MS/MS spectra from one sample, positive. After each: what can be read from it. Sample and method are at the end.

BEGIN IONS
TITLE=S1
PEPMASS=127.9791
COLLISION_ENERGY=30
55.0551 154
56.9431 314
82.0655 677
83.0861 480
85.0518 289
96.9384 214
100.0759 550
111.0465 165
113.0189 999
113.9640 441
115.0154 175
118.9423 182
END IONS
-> Reads as inorganic or metal-containing ion. This scan alone may not settle the call. RT = 19.1 min

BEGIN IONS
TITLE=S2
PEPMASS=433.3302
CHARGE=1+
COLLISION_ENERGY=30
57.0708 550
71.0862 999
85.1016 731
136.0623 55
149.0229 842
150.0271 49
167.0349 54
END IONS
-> C27H45O4+; most likely C27H44O4 as [M+H]+. No structure assigned. Likely class: Benzene and substituted derivatives. RT = 19.1 min.
Structure candidates for C27H44O4 [M+H]+, most likely first: CC(C)CCCCCCCOC(=O)c1ccccc1C(=O)OCCCCCCC(C)C (14%) | 2-O-decyl 1-O-nonyl benzene-1,2-dicarboxylate, CCCCCCCCCCOC(=O)c1ccccc1C(=O)OCCCCCCCCC (9%) | something else (77%)

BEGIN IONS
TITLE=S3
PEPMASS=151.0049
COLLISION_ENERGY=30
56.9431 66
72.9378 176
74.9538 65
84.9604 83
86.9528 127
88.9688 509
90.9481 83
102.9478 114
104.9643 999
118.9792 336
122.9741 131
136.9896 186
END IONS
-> Reads as inorganic or metal-containing ion. RT = 19.1 min

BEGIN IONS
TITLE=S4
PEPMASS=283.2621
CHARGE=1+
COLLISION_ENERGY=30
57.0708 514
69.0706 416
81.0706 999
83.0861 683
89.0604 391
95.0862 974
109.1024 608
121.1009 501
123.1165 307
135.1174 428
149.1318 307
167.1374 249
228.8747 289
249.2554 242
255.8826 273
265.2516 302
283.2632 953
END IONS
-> C18H35O2+; most likely C18H34O2 as [M+H]+. No structure assigned. RT = 19.1 min

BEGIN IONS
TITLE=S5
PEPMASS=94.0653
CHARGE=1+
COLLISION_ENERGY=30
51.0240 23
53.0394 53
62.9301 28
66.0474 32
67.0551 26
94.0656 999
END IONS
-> Precursor loses HCN to 67.0551. Best ion formula, uncertain: C6H8N+. This scan alone may not settle the call. RT = 19.1 min

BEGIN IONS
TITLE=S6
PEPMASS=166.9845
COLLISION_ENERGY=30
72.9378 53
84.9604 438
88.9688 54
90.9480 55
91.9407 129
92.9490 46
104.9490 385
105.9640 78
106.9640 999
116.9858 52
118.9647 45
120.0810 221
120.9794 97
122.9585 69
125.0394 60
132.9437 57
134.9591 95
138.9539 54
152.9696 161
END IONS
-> Reads as inorganic or metal-containing ion. RT = 19.1 min

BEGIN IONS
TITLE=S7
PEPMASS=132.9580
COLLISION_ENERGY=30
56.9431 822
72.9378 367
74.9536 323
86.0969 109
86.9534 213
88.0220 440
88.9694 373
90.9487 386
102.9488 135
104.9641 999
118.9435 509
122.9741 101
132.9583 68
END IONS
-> Reads as inorganic or metal-containing ion. RT = 19.1 min

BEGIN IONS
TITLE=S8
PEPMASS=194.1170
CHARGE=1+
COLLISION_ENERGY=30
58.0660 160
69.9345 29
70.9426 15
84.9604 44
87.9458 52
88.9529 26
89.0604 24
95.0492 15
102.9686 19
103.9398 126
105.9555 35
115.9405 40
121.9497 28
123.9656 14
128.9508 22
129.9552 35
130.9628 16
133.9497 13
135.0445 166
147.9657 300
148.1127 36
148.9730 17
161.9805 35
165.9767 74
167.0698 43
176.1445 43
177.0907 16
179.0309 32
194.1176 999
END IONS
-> Precursor loses CH2O2 to 148.1127, C3H9N to 135.0445. C11H16NO2+; most likely C11H15NO2 as [M+H]+. No structure assigned. RT = 19.1 min

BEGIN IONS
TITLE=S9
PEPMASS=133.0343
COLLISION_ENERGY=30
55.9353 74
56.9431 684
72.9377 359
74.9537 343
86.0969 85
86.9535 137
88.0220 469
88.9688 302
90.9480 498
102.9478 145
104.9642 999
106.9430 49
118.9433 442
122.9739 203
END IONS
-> Reads as inorganic or metal-containing ion. RT = 19.1 min

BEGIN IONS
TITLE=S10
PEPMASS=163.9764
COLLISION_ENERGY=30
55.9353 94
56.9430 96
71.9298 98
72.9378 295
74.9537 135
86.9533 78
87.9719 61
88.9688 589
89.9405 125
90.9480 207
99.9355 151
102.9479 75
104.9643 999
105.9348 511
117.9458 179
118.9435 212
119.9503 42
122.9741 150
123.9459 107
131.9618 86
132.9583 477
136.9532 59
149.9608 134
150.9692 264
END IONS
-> Reads as inorganic or metal-containing ion. RT = 19.1 min

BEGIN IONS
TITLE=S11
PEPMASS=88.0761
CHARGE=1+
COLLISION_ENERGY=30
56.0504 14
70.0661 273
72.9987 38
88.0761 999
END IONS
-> Precursor loses H2O to 70.0661. Composition C4H10NO+; not identified further. RT = 19.1 min.
Structure candidates, most likely first: Diethanolamine, OCCNCCO as [M+H-H2O]+ (28%) | 1,2-dimethylaziridin-2-ol, CN1CC1(C)O as [M+H]+ (5%) | 2-(1-Aziridinyl)ethanol, OCCN1CC1 as [M+H]+ (4%) | something else (63%)

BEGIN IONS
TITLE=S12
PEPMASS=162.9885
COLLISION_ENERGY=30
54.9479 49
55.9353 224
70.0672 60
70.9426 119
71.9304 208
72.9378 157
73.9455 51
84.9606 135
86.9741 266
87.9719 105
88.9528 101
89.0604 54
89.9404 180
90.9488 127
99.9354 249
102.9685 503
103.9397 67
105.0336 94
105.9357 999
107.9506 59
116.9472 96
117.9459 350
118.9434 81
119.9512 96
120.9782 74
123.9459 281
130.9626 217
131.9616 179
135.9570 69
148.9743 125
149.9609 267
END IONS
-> Reads as inorganic or metal-containing ion. RT = 19.1 min

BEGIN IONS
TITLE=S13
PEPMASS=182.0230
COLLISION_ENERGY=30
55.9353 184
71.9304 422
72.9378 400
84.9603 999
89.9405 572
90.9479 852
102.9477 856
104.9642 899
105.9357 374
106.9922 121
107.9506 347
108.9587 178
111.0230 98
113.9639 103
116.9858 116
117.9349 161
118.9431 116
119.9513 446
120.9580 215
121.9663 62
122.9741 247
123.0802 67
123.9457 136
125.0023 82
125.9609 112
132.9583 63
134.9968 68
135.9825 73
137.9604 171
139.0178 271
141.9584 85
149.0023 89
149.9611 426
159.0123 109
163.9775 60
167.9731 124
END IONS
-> Reads as inorganic or metal-containing ion. RT = 19.2 min

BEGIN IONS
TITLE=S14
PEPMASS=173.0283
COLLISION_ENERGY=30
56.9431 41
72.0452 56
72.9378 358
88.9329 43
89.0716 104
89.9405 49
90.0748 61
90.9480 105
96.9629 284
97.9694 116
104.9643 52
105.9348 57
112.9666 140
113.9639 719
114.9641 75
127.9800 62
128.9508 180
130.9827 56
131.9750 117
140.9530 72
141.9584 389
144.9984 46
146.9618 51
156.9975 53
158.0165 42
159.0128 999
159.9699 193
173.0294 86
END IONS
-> Reads as inorganic or metal-containing ion. RT = 19.2 min

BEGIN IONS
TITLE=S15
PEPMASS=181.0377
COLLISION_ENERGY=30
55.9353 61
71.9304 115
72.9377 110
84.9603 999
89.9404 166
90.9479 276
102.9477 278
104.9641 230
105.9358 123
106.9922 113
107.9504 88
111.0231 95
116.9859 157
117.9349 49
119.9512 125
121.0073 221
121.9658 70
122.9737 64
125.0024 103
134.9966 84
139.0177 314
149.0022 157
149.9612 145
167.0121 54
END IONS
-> Reads as inorganic or metal-containing ion. RT = 19.2 min

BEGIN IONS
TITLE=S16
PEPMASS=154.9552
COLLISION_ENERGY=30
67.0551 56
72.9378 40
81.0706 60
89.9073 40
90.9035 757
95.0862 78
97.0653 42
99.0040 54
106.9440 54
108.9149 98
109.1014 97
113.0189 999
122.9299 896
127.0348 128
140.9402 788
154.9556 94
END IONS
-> Precursor loses CH4O to 122.9299. RT = 19.2 min

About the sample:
Organism: Homo sapiens
MS platform: Agilent 6545 QTOF
Strain: MDA-MB-231
Material: breast cancer cells
Genotype: control (empty vector)
Extract: 80% methanol
Sample: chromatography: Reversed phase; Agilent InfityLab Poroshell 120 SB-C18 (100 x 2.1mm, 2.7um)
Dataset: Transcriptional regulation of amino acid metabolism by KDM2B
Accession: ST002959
